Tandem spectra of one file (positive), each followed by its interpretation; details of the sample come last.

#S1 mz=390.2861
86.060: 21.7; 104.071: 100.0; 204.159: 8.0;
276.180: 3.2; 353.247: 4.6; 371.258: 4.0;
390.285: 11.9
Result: By mass alone: 104.071 C4H10NO2+, 86.060 C4H8NO+. Formula candidates: C20H40NO6+, score 0.28. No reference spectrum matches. Eluted at 219 s.

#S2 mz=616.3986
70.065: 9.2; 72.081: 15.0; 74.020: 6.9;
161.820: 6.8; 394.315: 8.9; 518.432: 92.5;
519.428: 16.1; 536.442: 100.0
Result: Likely formula C31H57N3O7S ([M+H]+, ion C31H58N3O7S+). Likely class: Steroids and steroid derivatives. Eluted at 225 s.
Structure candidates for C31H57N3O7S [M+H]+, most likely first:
  CC(CCC(=O)NCCCCNCCCN)C1CCC2C3C(O)CC4CC(OS(=O)(=O)O)CCC4(C)C3CC(O)C12C (in silico) (0.07)
  CC(CCC(=O)NCCCNCCCCN)C1CCC2C3C(O)CC4CC(OS(=O)(=O)O)CCC4(C)C3CC(O)C12C (in silico) (0.07)
  not listed (0.86)
Peaks:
  536.442 C31H58N3O4+ loss of SO3
  518.432 C31H56N3O3+ loss of H2O4S
  72.081 C4H10N+
  70.065 C4H8N+

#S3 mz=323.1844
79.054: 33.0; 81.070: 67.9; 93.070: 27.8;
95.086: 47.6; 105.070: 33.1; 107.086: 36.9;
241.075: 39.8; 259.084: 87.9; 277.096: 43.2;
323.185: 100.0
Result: By mass alone: 107.086 C8H11+, 105.070 C8H9+, 95.086 C7H11+, 93.070 C7H9+, 81.070 C6H9+, 79.054 C6H7+. Formula: undetermined. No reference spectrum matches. Eluted at 223 s.

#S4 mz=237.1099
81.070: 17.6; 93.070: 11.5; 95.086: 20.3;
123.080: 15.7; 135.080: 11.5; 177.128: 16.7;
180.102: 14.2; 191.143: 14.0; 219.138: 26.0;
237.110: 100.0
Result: Ion formula probably C11H18NaO4+. Eluted at 215 s.
Peaks:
  237.110 precursor
  135.080 C9H11O+
  123.080 C8H11O+
  95.086 C7H11+
  93.070 C7H9+
  81.070 C6H9+

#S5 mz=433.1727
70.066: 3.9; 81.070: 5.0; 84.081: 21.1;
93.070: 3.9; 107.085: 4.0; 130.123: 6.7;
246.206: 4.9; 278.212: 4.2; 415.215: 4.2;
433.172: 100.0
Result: [M+Na]+ of C23H26N2O5; best candidate, uncertain: COc1cc(C=CC(=O)NCCCCNC(=O)C=Cc2ccc(O)cc2)ccc1O. Likely class: Cinnamic acids and derivatives. This ion alone may not settle the call. Eluted at 218 s.
Peaks:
  433.172 precursor
  130.123 C7H16NO+
  107.085 C8H11+
  93.070 C7H9+
  84.081 C5H10N+
  81.070 C6H9+
  70.066 C4H8N+

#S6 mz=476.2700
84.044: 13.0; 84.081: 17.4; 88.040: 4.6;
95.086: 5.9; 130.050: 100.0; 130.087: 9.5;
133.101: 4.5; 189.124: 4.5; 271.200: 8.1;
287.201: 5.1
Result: By mass alone: 130.087 C6H12NO2+, 130.050 C5H8NO3+, 95.086 C7H11+, 84.081 C5H10N+, 84.044 C4H6NO+. Often a marker: 84.081 (lysine or pipecolate immonium); isomers are possible. Formula: undetermined. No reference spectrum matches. Eluted at 223 s.

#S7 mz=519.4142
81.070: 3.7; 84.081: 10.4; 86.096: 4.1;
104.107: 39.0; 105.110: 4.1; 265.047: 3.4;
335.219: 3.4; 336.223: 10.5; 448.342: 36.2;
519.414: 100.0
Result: Ion formula probably C31H55N2O4+. A better scan would help confirm this. Eluted at 226 s.
Peaks:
  519.414 precursor
  448.342 C27H46NO4+ loss of C4H9N
  104.107 C5H14NO+
  86.096 C5H12N+
  84.081 C5H10N+
  81.070 C6H9+

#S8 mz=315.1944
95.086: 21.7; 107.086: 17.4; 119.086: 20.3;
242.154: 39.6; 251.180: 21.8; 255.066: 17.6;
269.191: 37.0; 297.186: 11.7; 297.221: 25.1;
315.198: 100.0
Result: By mass alone: 119.086 C9H11+, 107.086 C8H11+, 95.086 C7H11+. Formula: undetermined. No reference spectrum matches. Eluted at 227 s.

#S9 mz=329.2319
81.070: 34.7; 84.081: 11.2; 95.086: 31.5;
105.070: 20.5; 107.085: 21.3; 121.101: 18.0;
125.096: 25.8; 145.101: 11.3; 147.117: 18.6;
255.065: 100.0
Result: By mass alone: 125.096 C8H13O+, 121.101 C9H13+, 107.085 C8H11+, 105.070 C8H9+, 95.086 C7H11+, 84.081 C5H10N+, 81.070 C6H9+. Formula: undetermined. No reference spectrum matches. Eluted at 215 s.

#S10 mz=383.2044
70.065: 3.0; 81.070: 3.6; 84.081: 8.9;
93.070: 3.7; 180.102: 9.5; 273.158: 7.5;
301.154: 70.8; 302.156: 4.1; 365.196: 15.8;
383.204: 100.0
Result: By mass alone: 93.070 C7H9+, 84.081 C5H10N+, 81.070 C6H9+. Formula candidates: C14H32N4O6P+, score 0.15. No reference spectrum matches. Eluted at 222 s.

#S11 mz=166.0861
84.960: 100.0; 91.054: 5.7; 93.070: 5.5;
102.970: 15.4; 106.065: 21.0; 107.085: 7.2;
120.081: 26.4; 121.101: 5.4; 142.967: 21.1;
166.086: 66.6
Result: Likely formula C9H11NO2 ([M+H]+, ion C9H12NO2+). Some main peaks are unassigned, so the spectrum may be mixed. Eluted at 219 s.

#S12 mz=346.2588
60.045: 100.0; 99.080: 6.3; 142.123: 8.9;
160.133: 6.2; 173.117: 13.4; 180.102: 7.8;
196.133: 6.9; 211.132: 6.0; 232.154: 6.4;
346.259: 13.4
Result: Ion formula probably C18H36NO5+. A better scan would help confirm this. Eluted at 225 s.
Peaks:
  346.259 precursor
  232.154 C11H22NO4+
  180.102 C10H14NO2+
  173.117 C9H17O3+
  160.133 C8H18NO2+
  142.123 C8H16NO+
  99.080 C6H11O+
  60.045 C2H6NO+

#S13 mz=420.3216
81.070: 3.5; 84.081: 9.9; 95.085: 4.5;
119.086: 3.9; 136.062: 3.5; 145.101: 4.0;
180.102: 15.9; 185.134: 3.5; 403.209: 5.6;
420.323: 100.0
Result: Ion formula probably C24H42N3O3+. A better scan would help confirm this. Eluted at 226 s.
Peaks:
  420.323 precursor
  180.102 C10H14NO2+
  145.101 C11H13+
  119.086 C9H11+
  95.085 C7H11+
  84.081 C5H10N+
  81.070 C6H9+

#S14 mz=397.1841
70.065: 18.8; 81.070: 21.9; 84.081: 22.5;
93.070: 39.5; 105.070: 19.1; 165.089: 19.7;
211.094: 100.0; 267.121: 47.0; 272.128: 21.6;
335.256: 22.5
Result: By mass alone: 105.070 C8H9+, 93.070 C7H9+, 84.081 C5H10N+, 81.070 C6H9+, 70.065 C4H8N+. Often a marker: 84.081 (lysine or pipecolate immonium), 70.065 (proline immonium); isomers are possible. Formula: undetermined. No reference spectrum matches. Eluted at 225 s.

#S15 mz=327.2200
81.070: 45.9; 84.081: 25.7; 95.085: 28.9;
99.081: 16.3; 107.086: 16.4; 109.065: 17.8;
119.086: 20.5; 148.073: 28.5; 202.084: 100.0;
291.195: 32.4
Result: By mass alone: 119.086 C9H11+, 109.065 C7H9O+, 107.086 C8H11+, 99.081 C6H11O+, 95.085 C7H11+, 84.081 C5H10N+, 81.070 C6H9+. Often a marker: 84.081 (lysine or pipecolate immonium); isomers are possible. Formula: undetermined. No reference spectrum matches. Eluted at 220 s.

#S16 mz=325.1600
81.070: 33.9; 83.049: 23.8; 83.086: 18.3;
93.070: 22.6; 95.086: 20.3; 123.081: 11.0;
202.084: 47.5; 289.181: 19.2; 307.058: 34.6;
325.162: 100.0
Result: By mass alone: 123.081 C8H11O+, 95.086 C7H11+, 93.070 C7H9+, 83.086 C6H11+, 83.049 C5H7O+, 81.070 C6H9+. Formula: undetermined. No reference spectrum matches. Eluted at 216 s.

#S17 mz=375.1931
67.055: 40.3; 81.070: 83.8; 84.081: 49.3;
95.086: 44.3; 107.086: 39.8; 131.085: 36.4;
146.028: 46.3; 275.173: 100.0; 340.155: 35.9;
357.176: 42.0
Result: By mass alone: 131.085 C10H11+, 107.086 C8H11+, 95.086 C7H11+, 84.081 C5H10N+, 81.070 C6H9+, 67.055 C5H7+. Often a marker: 84.081 (lysine or pipecolate immonium); isomers are possible. Formula: undetermined. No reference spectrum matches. Eluted at 215 s.

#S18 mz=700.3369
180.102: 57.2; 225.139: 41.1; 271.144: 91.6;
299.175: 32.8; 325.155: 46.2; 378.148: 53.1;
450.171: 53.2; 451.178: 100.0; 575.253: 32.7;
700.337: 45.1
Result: Formula candidates: C43H46N3O6+, score 0.09. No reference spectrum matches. Eluted at 224 s.

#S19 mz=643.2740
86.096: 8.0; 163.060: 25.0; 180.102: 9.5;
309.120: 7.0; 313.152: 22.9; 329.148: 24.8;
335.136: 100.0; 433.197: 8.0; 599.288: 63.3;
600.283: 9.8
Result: Likely formula C33H40N4O8 ([M+Na]+, ion C33H40N4NaO8+). Eluted at 224 s.
Peaks:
  180.102 C10H14NO2+
  163.060 C6H11O5+
  86.096 C5H12N+

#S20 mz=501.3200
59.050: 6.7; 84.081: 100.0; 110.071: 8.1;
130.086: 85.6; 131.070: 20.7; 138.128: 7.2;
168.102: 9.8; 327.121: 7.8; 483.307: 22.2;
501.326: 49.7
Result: By mass alone: 138.128 C9H16N+, 131.070 C6H11O3+, 130.086 C6H12NO2+, 110.071 C5H8N3+, 84.081 C5H10N+, 59.050 C3H7O+. Often a marker: 84.081 (lysine or pipecolate immonium); isomers are possible. Formula: undetermined. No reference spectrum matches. Eluted at 216 s.

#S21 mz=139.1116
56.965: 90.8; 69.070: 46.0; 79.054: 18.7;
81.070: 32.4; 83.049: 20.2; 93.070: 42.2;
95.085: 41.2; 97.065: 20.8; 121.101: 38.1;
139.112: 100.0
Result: Ion formula C9H15O+; adduct and structure open. Eluted at 224 s.
Structure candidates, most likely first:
  Trans,cis-2,6-Nonadienal, CCC=CCCC=CC=O as [M+H]+ (0.07)
  4-Hydroxynonenal, CCCCCC(O)C=CC=O as [M+H-H2O]+ (0.05)
  2-prop-2-enylcyclohexan-1-one, C=CCC1CCCCC1=O as [M+H]+ (0.03)
  not listed (0.85)
Peaks:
  139.112 precursor
  121.101 C9H13+ loss of H2O
  97.065 C6H9O+ loss of C3H6
  95.085 C7H11+ loss of C2H4O
  93.070 C7H9+ loss of C2H6O
  83.049 C5H7O+ loss of C4H8
  81.070 C6H9+ loss of C3H6O
  79.054 C6H7+ loss of C3H8O
  69.070 C5H9+ loss of C4H6O

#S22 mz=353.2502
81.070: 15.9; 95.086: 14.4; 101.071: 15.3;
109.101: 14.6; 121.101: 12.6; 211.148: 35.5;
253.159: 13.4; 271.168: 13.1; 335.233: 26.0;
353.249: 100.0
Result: By mass alone: 121.101 C9H13+, 109.101 C8H13+, 101.071 C4H9N2O+, 95.086 C7H11+, 81.070 C6H9+. Formula: undetermined. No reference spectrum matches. Eluted at 215 s.

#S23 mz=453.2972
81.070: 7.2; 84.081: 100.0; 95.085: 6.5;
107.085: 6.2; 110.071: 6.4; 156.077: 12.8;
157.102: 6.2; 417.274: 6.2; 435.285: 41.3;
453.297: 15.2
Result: Ion formula probably C24H41N2O6+. A better scan would help confirm this. Eluted at 216 s.
Peaks:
  453.297 precursor
  435.285 C24H39N2O5+ loss of H2O
  417.274 C24H37N2O4+ loss of 2 H2O
  157.102 C12H13+
  107.085 C8H11+
  95.085 C7H11+
  84.081 C5H10N+
  81.070 C6H9+

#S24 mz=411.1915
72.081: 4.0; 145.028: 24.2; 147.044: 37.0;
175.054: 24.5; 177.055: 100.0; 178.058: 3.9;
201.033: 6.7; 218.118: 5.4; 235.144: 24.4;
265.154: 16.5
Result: Likely COc1cc(C=CC(=O)NCCCCNC(=O)C=Cc2ccc(O)cc2)ccc1O (C23H26N2O5, [M+H]+). Likely class: Cinnamic acids and derivatives. Eluted at 223 s.
Structure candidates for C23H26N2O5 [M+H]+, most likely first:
  COc1cc(C=CC(=O)NCCCCNC(=O)C=Cc2ccc(O)cc2)ccc1O (0.70)
  Coumaroyl feruloylputrescine, COc1cc(C=CC(=O)N(CCCCN)C(=O)C=Cc2ccc(O)cc2)ccc1O (0.04)
  not listed (0.26)
Peaks:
  265.154 C14H21N2O3+
  235.144 C13H19N2O2+ (*NCCCCNC(=O)C=Cc1ccc(O)cc1)
  218.118 C13H16NO2+ (*CCCCNC(=O)C=Cc1ccc(O)cc1)
  177.055 C10H9O3+ feruloyl acylium
  147.044 C9H7O2+ coumaroyl acylium
  145.028 C9H5O2+
  72.081 C4H10N+

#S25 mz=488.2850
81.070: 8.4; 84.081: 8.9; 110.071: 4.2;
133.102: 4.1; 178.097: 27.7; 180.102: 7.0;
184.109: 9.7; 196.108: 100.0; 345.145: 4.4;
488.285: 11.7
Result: By mass alone: 84.081 C5H10N+, 81.070 C6H9+. Formula: undetermined. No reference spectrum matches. Eluted at 222 s.

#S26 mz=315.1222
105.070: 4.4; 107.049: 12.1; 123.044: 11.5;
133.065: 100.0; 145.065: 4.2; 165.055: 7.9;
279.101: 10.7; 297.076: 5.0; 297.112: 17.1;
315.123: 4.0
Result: Tentatively 6-Hydroxyenterolactone, O=C1OCC(Cc2cccc(O)c2)C1Cc1cc(O)ccc1O or a related isomer (C18H18O5, [M+H]+). Likely class: Furanoid lignans. Eluted at 217 s.
Structure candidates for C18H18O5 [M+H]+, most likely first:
  5-Hydroxyenterolactone, O=C1OCC(Cc2cccc(O)c2)C1Cc1cc(O)cc(O)c1 (0.26)
  4'-Hydroxyenterolactone, O=C1OCC(Cc2ccc(O)c(O)c2)C1Cc1cccc(O)c1 (0.10)
  4-Hydroxyenterolactone, O=C1OCC(Cc2cccc(O)c2)C1Cc1ccc(O)c(O)c1 (0.08)
  6'-Hydroxyenterolactone, O=C1OCC(Cc2cc(O)ccc2O)C1Cc1cccc(O)c1 (0.04)
  6-Hydroxyenterolactone, O=C1OCC(Cc2cccc(O)c2)C1Cc1cc(O)ccc1O (0.04)
  not listed (0.48)
Peaks:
  315.123 precursor
  297.112 C18H17O4+ loss of H2O
  279.101 C18H15O3+ loss of 2 H2O
  165.055 C9H9O3+
  145.065 C10H9O+
  133.065 C9H9O+
  123.044 C7H7O2+
  107.049 C7H7O+
  105.070 C8H9+

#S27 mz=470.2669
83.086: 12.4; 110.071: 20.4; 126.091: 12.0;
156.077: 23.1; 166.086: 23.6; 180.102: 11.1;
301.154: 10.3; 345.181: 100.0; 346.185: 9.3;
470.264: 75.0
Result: By mass alone: 156.077 C6H10N3O2+, 126.091 C7H12NO+, 110.071 C5H8N3+, 83.086 C6H11+. Often a marker: 110.071 (histidine immonium); isomers are possible. Formula: undetermined. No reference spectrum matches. Eluted at 219 s.

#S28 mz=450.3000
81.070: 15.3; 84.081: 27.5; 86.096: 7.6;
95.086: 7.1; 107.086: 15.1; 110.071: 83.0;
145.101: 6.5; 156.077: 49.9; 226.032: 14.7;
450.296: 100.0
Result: By mass alone: 156.077 C6H10N3O2+, 145.101 C11H13+, 110.071 C5H8N3+, 107.086 C8H11+, 95.086 C7H11+, 86.096 C5H12N+, 84.081 C5H10N+, 81.070 C6H9+. Often a marker: 110.071 (histidine immonium), 84.081 (lysine or pipecolate immonium); isomers are possible. Formula: undetermined. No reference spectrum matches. Eluted at 223 s.

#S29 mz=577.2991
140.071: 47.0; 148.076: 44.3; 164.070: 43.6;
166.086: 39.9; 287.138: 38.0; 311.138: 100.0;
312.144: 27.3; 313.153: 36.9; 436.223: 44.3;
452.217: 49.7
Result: Ion formula probably C32H41N4O6+. Eluted at 224 s.
Peaks:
  452.217 C25H30N3O5+
  436.223 C25H30N3O4+
  313.153 C15H23NO6+•
  311.138 C18H19N2O3+
  287.138 C16H19N2O3+
  166.086 C9H12NO2+
  164.070 C9H10NO2+
  148.076 C9H10NO+
  140.071 C7H10NO2+

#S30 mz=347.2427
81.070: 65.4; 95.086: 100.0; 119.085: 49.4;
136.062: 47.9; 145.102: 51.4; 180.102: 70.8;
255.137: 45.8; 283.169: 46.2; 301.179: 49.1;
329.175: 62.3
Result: Formula candidates: C19H31N4O2+, score 0.55. Top candidate: [M+H]+ of C19H30N4O2. Under C19H31N4O2+: fragments: 180.102 C10H14NO2+, 145.102 C11H13+, 119.085 C9H11+, 95.086 C7H11+, 81.070 C6H9+. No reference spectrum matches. Eluted at 215 s.

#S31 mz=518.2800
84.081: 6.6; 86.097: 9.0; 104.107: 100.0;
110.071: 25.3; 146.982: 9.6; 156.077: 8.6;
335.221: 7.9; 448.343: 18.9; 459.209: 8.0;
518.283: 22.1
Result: By mass alone: 156.077 C6H10N3O2+, 110.071 C5H8N3+, 104.107 C5H14NO+, 86.097 C5H12N+, 84.081 C5H10N+. Often a marker: 110.071 (histidine immonium), 104.107 (choline); isomers are possible. Formula: undetermined. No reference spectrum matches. Eluted at 221 s.

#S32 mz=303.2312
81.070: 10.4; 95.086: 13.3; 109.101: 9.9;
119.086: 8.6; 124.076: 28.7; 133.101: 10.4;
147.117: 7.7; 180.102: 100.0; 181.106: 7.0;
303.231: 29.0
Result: Ion formula probably C20H31O2+. A better scan would help confirm this. Some main peaks are unassigned, so the spectrum may be mixed. Eluted at 222 s.

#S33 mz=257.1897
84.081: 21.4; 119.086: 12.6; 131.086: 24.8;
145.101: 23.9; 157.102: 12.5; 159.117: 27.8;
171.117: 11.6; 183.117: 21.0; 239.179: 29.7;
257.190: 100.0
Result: Mass differences fit H2O to 239.179. By mass alone: 171.117 C13H15+, 159.117 C12H15+, 157.102 C12H13+, 145.101 C11H13+, 131.086 C10H11+, 119.086 C9H11+. Formula: undetermined. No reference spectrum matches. Eluted at 216 s.

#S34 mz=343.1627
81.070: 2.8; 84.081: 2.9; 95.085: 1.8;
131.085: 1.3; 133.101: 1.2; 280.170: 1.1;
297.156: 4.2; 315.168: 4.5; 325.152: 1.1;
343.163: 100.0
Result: Ion formula probably C17H24N2NaO4+. A better scan would help confirm this. Eluted at 220 s.
Peaks:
  343.163 precursor
  325.152 C17H22N2NaO3+ loss of H2O
  315.168 C16H24N2NaO3+ loss of CO
  133.101 C10H13+
  131.085 C10H11+
  95.085 C7H11+
  84.081 C5H10N+
  81.070 C6H9+

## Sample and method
Organism: Mus musculus
Mass spectrometer: Q Exactive
Material: stool
Strain: C57BL/6N
Treatment: BBS (control)
Extract: methanol-water (1:1)
Sleep: ad libitum
Latitude and longitude as deposited: 42.06 N, 87.67 W
Method: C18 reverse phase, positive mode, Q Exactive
Time: surgery
Dataset: ONR Primary - Stool
